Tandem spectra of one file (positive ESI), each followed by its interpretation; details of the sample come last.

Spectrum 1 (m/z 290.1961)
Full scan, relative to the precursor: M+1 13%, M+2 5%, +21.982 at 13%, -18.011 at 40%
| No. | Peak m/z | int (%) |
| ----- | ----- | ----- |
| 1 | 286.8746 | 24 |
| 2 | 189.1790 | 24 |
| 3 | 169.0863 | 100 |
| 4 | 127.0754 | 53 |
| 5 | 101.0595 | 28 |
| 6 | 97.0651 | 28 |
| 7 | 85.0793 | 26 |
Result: Best ion formula, uncertain: C14H28NO5+. This scan alone may not settle the call. Some main peaks are unassigned, so the spectrum may be mixed. tR 27.2 min. CE 30.

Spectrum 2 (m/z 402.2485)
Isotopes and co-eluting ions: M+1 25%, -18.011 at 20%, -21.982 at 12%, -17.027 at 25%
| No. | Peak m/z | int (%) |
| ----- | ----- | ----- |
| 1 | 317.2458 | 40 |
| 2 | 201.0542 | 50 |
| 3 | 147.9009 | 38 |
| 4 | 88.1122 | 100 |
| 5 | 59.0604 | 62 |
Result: Best ion formula, uncertain: C20H36NO7+. Another ion of the same compound would help confirm this. tR 27.2 min. CE 30.
Peak formulas, by exact mass: 201.0542 C12H9O3+ | 88.1122 C5H14N+

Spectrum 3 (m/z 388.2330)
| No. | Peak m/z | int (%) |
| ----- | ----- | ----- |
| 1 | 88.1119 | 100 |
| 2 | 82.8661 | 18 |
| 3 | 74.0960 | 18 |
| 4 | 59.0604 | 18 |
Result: Best ion formula, uncertain: C19H34NO7+. This scan alone may not settle the call. The spectrum may be mixed. tR 27.2 min. CE 30.
Peak formulas, by exact mass: 88.1119 C5H14N+ | 74.0960 C4H12N+

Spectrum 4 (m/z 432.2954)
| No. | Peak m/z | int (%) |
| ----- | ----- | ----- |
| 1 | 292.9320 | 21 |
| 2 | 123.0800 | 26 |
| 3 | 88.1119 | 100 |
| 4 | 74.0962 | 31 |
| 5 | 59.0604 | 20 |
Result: Best ion formula, uncertain: C22H42NO7+. This scan alone may not settle the call. The spectrum may be mixed. tR 27.2 min. CE 30.
Peak formulas, by exact mass: 123.0800 C8H11O+ | 88.1119 C5H14N+ | 74.0962 C4H12N+

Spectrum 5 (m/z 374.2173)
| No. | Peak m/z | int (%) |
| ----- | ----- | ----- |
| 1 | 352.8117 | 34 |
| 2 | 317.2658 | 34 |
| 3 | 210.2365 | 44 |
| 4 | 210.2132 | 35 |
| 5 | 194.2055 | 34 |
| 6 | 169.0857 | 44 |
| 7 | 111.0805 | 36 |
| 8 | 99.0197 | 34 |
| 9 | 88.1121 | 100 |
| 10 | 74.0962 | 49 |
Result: Best ion formula, uncertain: C18H32NO7+. This scan alone may not settle the call. The spectrum may be mixed. tR 27.2 min. CE 30.
Peak formulas, by exact mass: 169.0857 C9H13O3+ | 111.0805 C7H11O+ | 88.1121 C5H14N+ | 74.0962 C4H12N+

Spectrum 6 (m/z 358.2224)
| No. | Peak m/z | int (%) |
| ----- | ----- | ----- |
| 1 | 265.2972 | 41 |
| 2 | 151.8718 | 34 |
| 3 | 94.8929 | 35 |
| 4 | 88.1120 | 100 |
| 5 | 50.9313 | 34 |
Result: Best ion formula, uncertain: C18H32NO6+. This scan alone may not settle the call. Some main peaks are unassigned, so the spectrum may be mixed. The spectrum may be mixed. tR 27.2 min. CE 30.

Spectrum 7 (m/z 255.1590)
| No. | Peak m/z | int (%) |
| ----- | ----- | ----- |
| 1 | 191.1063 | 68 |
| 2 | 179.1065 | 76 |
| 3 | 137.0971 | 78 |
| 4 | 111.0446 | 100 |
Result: Best ion formula, uncertain: C14H23O4+. The spectrum may be mixed. tR 27.2 min. CE 30.
Peak formulas, by exact mass: 191.1063 C12H15O2+ | 179.1065 C11H15O2+ | 111.0446 C6H7O2+
Ranked candidates for C14H22O4 [M+H]+: ethyl 7-(3-hydroxy-5-oxocyclopenten-1-yl)heptanoate, CCOC(=O)CCCCCCC1=CC(O)CC1=O, p=0.09 | Tricholactone, COC1=CC(=O)OC(C(C)CC(C)CC(C)=O)C1, p=0.06 | CCOC(=O)C1=CC(OC(CC)CC)C2OC2C1, p=0.05 | something else, p=0.80

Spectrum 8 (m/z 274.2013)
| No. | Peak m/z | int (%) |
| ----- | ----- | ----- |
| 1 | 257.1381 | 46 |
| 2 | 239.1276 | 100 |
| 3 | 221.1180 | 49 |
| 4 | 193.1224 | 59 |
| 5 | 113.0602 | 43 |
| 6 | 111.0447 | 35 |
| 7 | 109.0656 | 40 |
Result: Best ion formula, uncertain: C14H28NO4+. This scan alone may not settle the call. The spectrum may be mixed. tR 27.2 min. CE 30.

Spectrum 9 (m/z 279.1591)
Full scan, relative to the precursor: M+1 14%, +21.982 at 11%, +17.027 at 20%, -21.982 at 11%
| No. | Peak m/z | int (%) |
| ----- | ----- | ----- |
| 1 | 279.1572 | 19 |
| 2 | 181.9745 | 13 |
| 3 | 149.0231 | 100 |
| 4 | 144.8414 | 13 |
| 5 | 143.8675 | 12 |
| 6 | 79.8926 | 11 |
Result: Best ion formula, uncertain: C16H23O4+. Class: Benzene and substituted derivatives. tR 27.2 min. CE 30.
Peak formulas, by exact mass: 279.1572 precursor | 149.0231 C8H5O3+
Ranked candidates for C16H22O4 [M+H]+: Diisobutyl phthalate, CC(C)COC(=O)c1ccccc1C(=O)OCC(C)C, p=0.21 | Octyl hydrogen phthalate, CCCCCCCCOC(=O)c1ccccc1C(=O)O, p=0.04 | Dibutyl phthalate, CCCCOC(=O)c1ccccc1C(=O)OCCCC, p=0.04 | something else, p=0.71

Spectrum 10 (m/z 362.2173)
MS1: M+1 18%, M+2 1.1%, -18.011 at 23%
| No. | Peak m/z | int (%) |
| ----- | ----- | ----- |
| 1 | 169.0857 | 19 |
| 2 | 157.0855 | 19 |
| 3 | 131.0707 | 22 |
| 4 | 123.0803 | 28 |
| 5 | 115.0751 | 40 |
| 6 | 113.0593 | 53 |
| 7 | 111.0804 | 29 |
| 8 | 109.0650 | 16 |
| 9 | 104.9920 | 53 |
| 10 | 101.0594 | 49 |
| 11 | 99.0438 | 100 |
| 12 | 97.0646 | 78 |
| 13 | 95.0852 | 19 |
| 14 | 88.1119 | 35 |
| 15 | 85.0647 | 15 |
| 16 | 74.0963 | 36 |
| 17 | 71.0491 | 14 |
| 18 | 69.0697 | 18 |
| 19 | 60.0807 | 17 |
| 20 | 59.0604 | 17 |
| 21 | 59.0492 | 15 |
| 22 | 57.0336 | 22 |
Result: Best ion formula, uncertain: C17H32NO7+. tR 27.2 min. CE 30.
Peak formulas, by exact mass: 169.0857 C9H13O3+ | 157.0855 C8H13O3+ | 131.0707 C6H11O3+ | 123.0803 C8H11O+ | 115.0751 C6H11O2+ | 113.0593 C6H9O2+ | 111.0804 C7H11O+ | 109.0650 C7H9O+ | 101.0594 C5H9O2+ | 99.0438 C5H7O2+ | 97.0646 C6H9O+ | 95.0852 C7H11+ | 85.0647 C5H9O+ | 71.0491 C4H7O+ | 69.0697 C5H9+ | 59.0492 C3H7O+ | 57.0336 C3H5O+

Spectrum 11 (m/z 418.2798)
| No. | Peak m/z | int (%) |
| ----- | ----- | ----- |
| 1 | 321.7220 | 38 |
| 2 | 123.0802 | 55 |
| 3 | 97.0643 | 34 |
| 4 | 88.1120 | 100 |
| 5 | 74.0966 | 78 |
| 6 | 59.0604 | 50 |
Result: Best ion formula, uncertain: C21H40NO7+. This scan alone may not settle the call. The spectrum may be mixed. tR 27.2 min. CE 30.
Peak formulas, by exact mass: 123.0802 C8H11O+ | 97.0643 C6H9O+ | 88.1120 C5H14N+ | 74.0966 C4H12N+

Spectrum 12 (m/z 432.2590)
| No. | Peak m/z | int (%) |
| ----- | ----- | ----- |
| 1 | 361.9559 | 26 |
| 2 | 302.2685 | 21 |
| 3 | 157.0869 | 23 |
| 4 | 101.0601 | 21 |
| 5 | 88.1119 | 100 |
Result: Best ion formula, uncertain: C21H38NO8+. This scan alone may not settle the call. The spectrum may be mixed. tR 27.2 min. CE 30.
Peak formulas, by exact mass: 302.2685 C17H36NO3+ | 101.0601 C5H9O2+ | 88.1119 C5H14N+

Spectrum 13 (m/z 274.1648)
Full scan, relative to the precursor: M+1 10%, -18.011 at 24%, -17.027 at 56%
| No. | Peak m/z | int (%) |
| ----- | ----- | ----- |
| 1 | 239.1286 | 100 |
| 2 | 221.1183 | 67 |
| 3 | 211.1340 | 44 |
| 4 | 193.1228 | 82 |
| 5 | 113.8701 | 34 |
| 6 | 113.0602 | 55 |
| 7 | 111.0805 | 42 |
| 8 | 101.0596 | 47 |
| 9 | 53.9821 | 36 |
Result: Ion C13H24NO5+, likely [M+NH4]+ of C13H20O5; structure open. tR 27.2 min. CE 30.

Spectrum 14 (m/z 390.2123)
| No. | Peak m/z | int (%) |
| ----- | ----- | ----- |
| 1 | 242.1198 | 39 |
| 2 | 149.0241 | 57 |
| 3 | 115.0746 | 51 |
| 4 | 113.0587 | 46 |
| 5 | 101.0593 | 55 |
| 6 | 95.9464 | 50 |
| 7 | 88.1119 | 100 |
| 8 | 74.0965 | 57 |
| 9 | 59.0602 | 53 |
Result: Best ion formula, uncertain: C18H32NO8+. This scan alone may not settle the call. The spectrum may be mixed. tR 27.2 min. CE 30.
Peak formulas, by exact mass: 115.0746 C6H11O2+ | 113.0587 C6H9O2+ | 101.0593 C5H9O2+

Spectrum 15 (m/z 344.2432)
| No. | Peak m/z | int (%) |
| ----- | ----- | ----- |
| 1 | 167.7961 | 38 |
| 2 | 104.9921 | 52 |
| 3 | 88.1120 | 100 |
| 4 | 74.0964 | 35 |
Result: Best ion formula, uncertain: C18H34NO5+. This scan alone may not settle the call. The spectrum may be mixed. tR 27.2 min. CE 30.
Peak formulas, by exact mass: 88.1120 C5H14N+ | 74.0964 C4H12N+

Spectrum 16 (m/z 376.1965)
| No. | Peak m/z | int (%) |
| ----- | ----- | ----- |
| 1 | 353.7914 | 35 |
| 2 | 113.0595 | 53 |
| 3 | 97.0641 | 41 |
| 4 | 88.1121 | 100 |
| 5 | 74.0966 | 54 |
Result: Best ion formula, uncertain: C17H30NO8+. This scan alone may not settle the call. The spectrum may be mixed. tR 27.2 min. CE 30.
Peak formulas, by exact mass: 113.0595 C6H9O2+ | 97.0641 C6H9O+

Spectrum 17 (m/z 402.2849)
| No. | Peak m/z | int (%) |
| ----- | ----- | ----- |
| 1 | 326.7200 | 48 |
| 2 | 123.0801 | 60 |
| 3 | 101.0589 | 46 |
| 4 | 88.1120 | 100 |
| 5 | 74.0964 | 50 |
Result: Best ion formula, uncertain: C21H40NO6+. The spectrum may be mixed. tR 27.2 min. CE 30.
Peak formulas, by exact mass: 123.0801 C8H11O+ | 101.0589 C5H9O2+ | 88.1120 C5H14N+ | 74.0964 C4H12N+

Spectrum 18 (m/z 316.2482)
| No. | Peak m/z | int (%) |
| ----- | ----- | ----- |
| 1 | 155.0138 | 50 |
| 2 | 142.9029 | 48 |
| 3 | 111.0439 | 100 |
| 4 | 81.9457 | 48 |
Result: Ion formula C17H34NO4+; adduct and structure open. This scan alone may not settle the call. The spectrum may be mixed. tR 27.2 min. CE 30.

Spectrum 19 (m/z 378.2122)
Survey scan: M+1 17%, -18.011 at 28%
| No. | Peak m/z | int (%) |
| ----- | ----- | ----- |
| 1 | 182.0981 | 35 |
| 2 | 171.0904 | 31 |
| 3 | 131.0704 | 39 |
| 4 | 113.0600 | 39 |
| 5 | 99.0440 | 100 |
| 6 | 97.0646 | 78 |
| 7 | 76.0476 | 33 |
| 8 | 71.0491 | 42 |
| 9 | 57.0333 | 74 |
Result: Ion C17H32NO8+, likely [M+NH4]+ of C17H28O8; structure open. This scan alone may not settle the call. tR 27.2 min. CE 30.
Peak formulas, by exact mass: 131.0704 C6H11O3+ | 113.0600 C6H9O2+ | 99.0440 C5H7O2+ | 97.0646 C6H9O+ | 71.0491 C4H7O+ | 57.0333 C3H5O+
Ranked candidates for C17H28O8 [M+NH4]+: C(OCC(COCC1CO1)(COCC1CO1)COCC1CO1)C1CO1, p=0.34 | CCC(=O)OCC(COC(=O)CC)(COC(=O)CC)COC(=O)CC, p=0.05 | something else, p=0.61

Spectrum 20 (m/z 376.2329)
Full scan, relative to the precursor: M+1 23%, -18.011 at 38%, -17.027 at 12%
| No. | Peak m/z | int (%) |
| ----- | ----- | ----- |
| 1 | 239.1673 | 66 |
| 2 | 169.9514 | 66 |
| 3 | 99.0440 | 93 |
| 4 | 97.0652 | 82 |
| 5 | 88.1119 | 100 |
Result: Best ion formula, uncertain: C18H34NO7+. This scan alone may not settle the call. tR 27.2 min. CE 30.
Peak formulas, by exact mass: 239.1673 C17H21N+• | 99.0440 C5H7O2+ | 97.0652 C6H9O+ | 88.1119 C5H14N+

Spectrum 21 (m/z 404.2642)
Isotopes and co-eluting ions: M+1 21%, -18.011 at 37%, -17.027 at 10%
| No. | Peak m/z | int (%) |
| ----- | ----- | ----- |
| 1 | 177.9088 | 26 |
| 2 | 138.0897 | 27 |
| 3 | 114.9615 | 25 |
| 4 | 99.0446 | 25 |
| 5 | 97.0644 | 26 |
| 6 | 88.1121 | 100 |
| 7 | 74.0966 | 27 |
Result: Best ion formula, uncertain: C20H38NO7+. This scan alone may not settle the call. tR 27.2 min. CE 30.
Peak formulas, by exact mass: 99.0446 C5H7O2+ | 97.0644 C6H9O+ | 88.1121 C5H14N+ | 74.0966 C4H12N+

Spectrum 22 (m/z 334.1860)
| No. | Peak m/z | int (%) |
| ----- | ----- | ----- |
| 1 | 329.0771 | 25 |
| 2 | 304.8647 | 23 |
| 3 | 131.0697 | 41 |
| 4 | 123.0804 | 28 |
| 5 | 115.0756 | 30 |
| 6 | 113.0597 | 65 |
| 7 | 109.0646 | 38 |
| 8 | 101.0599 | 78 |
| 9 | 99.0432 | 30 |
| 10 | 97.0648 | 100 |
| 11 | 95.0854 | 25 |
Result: Ion C15H28NO7+, likely [M+NH4]+ of C15H24O7; structure open. The spectrum may be mixed. tR 27.2 min. CE 30.
Peak formulas, by exact mass: 131.0697 C6H11O3+ | 123.0804 C8H11O+ | 115.0756 C6H11O2+ | 113.0597 C6H9O2+ | 109.0646 C7H9O+ | 101.0599 C5H9O2+ | 99.0432 C5H7O2+ | 97.0648 C6H9O+ | 95.0854 C7H11+

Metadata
Source: Caenorhabditis elegans
Acquired on: Thermo Orbitrap ID-X Tribrid
Method: positive mode lipidomics, C18
Material: whole worms (day 1 adults)
Medium: NGM plates with OP50, 51 mM NaCl
Time: day 1 adult
Genotype: osm-8(dr170) mutant
Sample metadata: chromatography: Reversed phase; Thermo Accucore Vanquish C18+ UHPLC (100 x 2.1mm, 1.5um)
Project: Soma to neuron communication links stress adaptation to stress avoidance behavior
